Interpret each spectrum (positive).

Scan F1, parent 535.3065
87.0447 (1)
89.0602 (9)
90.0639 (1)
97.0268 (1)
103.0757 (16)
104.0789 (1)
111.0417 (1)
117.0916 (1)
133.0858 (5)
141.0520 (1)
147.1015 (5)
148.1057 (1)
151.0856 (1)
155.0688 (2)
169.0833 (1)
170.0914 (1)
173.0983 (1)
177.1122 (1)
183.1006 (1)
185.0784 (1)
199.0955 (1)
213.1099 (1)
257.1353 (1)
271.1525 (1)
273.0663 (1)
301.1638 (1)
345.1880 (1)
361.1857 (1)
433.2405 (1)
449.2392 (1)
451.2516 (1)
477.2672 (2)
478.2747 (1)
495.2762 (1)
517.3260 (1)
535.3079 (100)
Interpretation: Ion formula probably C24H48NaO11+. (p = 0.55). Observed at 236 s.

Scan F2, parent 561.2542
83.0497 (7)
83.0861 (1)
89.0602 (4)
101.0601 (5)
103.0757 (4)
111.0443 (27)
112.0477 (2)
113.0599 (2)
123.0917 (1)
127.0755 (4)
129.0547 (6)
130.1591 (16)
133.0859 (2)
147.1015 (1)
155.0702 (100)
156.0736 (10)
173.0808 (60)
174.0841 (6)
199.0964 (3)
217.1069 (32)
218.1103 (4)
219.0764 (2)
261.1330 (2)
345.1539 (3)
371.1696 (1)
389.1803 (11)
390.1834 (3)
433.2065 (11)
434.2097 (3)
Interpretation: C24H42NaO13+; most likely C24H42O13 as [M+Na]+. No structure assigned. Class: Carboxylic acids and derivatives. Another ion of the same compound would help confirm this. (p = 0.82). Observed at 243 s.

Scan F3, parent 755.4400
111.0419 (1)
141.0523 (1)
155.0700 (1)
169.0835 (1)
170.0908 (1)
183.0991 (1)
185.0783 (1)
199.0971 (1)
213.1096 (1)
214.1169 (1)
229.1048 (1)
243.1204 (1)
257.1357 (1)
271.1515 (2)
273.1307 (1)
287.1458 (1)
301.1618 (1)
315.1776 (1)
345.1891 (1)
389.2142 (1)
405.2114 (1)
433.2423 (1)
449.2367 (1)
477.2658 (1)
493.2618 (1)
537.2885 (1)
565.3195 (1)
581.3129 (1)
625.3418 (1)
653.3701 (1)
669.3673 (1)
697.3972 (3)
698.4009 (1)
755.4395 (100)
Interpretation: C34H68NaO16+; most likely C34H68O16 as [M+Na]+. No structure assigned. (p = 0.71). Observed at 244 s.
Possible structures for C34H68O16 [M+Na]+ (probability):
C=CCOCCOCCOCCOCCOCCOCCOCCOCCOCCOCCOCCOCCOCCOCCOCCOC, p=0.41
C=COCCCOCCOCCOCCOCCOCCOCCOCCOCCOCCOCCOCCOCCOCCOCCOC, p=0.03
other, p=0.56

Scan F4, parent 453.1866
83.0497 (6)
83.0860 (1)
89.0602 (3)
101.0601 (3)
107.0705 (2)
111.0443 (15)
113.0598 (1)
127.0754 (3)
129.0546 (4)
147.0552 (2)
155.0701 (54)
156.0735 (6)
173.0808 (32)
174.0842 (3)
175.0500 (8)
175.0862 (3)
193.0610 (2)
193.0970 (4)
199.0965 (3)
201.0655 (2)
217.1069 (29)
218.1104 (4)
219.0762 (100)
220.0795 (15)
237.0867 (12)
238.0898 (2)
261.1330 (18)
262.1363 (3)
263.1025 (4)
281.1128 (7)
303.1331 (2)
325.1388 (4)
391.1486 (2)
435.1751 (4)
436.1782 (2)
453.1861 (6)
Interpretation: Ranked ion formulas (unconfirmed): C25H29N2O4S+, score 0.13. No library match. Observed at 238 s.

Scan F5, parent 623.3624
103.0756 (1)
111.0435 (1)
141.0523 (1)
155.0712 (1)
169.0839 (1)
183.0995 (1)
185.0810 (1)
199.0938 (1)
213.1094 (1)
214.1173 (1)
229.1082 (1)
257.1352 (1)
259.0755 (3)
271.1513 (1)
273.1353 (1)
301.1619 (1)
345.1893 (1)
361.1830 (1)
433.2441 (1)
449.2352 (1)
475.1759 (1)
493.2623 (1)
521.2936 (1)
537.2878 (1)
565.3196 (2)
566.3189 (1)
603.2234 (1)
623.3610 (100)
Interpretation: Ion formula probably C28H56NaO13+. (p = 0.80). Observed at 242 s.
Possible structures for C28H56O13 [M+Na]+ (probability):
C=CCOCCOCCOCCOCCOCCOCCOCCOCCOCCOCCOCCOCCOC, p=0.18
other, p=0.82

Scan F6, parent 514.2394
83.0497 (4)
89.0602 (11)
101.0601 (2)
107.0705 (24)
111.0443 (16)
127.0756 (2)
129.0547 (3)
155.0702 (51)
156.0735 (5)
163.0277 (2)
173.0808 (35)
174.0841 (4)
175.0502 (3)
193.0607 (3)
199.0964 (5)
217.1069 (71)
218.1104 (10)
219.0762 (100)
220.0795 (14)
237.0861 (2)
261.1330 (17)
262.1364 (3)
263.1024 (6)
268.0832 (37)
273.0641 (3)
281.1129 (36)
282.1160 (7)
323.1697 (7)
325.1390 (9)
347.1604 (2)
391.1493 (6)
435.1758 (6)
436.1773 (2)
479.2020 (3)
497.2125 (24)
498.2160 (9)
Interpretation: Neutral losses: NH3 to 497.2125. Ion formula probably C23H36N3O10+. (p = 0.53). Observed at 238 s.

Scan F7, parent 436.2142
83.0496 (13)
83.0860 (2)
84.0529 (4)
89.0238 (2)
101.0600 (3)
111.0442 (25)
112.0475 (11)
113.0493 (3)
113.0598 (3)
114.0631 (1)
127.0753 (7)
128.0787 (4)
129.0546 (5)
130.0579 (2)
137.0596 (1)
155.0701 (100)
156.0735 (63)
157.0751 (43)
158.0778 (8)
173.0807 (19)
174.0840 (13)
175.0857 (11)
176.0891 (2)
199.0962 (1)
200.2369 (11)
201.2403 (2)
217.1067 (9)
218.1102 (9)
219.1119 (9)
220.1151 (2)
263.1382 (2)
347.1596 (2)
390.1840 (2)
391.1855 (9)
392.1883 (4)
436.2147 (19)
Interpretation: Probably not a sample metabolite as such: magnesium adduct ion, MgC16H34N3O9+. (p = 0.76). Observed at 241 s.

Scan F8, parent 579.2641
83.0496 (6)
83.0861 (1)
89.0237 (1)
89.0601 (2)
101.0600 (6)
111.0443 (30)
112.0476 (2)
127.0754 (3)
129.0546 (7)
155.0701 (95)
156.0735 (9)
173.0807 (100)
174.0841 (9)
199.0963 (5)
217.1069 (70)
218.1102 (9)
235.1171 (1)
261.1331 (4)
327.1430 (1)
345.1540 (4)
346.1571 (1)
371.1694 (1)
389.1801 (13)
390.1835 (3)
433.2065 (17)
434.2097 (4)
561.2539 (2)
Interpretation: Neutral losses: C6H10O4 to 433.2065. C26H43O14+; most likely C26H42O14 as [M+H]+. No structure assigned. (p = 0.72). Observed at 243 s.
Possible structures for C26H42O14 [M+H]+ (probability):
O=C(O)CCCCC(=O)OCCOCCOC(=O)CCCCC(=O)OCCOCCOC(=O)CCCCC(=O)O (in silico), p=0.18
other, p=0.82

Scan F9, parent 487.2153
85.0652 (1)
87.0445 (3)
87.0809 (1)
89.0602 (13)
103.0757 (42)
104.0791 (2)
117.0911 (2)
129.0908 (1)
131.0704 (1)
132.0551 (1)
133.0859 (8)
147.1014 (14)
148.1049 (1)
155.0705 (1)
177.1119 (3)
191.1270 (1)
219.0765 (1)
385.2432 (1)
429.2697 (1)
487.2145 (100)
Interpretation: C21H36NaO11+; most likely C21H36O11 as [M+Na]+. No structure assigned. Another ion of the same compound would help confirm this. (p = 0.89). Observed at 237 s.

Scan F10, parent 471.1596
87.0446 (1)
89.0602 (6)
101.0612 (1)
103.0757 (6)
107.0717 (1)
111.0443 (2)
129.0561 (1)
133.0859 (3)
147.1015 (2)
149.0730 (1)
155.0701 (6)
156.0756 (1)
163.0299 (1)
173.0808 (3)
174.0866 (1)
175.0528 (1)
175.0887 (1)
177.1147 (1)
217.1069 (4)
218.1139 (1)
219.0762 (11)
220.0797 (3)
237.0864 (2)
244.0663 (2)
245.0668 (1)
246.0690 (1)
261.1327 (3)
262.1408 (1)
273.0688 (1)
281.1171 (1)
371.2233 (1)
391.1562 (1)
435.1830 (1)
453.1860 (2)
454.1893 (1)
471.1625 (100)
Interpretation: Low-mass fragments fit 89.0602 C4H9O2+, 87.0446 C4H7O2+. Often a marker: 89.0602 (polyethylene glycol unit); isomers are possible. No formula scored well. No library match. Observed at 242 s.

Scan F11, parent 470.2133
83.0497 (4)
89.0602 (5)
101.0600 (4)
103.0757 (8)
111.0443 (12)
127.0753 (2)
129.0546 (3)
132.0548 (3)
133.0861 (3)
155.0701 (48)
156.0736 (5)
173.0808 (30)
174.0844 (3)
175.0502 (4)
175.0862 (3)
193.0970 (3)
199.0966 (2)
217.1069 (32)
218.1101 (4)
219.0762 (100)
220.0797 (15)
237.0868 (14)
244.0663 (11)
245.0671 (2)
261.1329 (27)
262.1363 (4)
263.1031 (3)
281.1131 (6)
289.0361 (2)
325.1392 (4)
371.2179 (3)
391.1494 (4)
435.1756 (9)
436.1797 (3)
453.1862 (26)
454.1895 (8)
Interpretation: Neutral losses: NH3 to 453.1862. Low-mass fragments fit 89.0602 C4H9O2+. Ranked ion formulas (unconfirmed): C21H32N3O9+, score 0.60; C25H32N3O4S+, score 0.20. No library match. Observed at 239 s.

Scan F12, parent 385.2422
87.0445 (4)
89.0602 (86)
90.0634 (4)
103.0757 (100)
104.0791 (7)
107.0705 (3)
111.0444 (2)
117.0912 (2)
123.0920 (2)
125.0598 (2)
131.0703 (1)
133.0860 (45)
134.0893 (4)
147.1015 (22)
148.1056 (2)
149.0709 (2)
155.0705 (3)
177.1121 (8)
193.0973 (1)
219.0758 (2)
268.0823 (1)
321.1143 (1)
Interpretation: Tentatively COCCOCCOCCOCCOCCOCCOCCOCCO (C17H36O9, [M+H]+). (p = 0.53). Observed at 238 s.
Possible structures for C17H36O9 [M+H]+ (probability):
COCCOCCOCCOCCOCCOCCOCCOCCO, p=0.53
other, p=0.47

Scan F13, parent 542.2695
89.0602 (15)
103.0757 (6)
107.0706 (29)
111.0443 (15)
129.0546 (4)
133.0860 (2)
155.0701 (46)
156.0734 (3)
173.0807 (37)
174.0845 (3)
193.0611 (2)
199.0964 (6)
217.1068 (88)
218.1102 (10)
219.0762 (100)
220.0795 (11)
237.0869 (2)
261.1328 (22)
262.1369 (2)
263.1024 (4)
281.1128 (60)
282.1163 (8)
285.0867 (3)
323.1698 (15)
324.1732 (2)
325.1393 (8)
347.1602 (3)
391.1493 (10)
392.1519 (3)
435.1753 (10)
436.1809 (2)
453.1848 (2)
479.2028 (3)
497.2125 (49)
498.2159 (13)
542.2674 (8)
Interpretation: Neutral losses: C2H7N to 497.2125. Low-mass fragments fit 89.0602 C4H9O2+. Often a marker: 89.0602 (polyethylene glycol unit); isomers are possible. No formula scored well. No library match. Observed at 238 s.

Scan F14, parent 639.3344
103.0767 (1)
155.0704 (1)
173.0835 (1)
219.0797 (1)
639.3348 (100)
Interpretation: C28H56KO13+; most likely C28H56O13 as [M+K]+. No structure assigned. Class: Organooxygen compounds. Another ion of the same compound would help confirm this. (p = 0.88). Observed at 238 s.

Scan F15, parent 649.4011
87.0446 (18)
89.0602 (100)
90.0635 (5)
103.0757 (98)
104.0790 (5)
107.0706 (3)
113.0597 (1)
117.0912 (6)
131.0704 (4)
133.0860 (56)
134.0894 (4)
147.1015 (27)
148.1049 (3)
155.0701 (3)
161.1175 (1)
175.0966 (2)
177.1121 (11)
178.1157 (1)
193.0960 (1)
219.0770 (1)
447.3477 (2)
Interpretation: Tentatively COCCOCCOCCOCCOCCOCCOCCOCCOCCOCCOCCOCCOCCOCCO (C29H60O15, [M+H]+). (p = 0.56). Observed at 243 s.
Possible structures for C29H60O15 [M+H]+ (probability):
COCCOCCOCCOCCOCCOCCOCCOCCOCCOCCOCCOCCOCCOCCO, p=0.56
other, p=0.44

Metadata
Source: Homo sapiens
MS platform: Q Exactive
Study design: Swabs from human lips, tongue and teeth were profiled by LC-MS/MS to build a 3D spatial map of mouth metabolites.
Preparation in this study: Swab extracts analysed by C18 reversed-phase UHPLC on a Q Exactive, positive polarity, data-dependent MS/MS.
Material: mouth swab
Method: C18 RP-UHPLC, Q Exactive, positive mode
Dataset: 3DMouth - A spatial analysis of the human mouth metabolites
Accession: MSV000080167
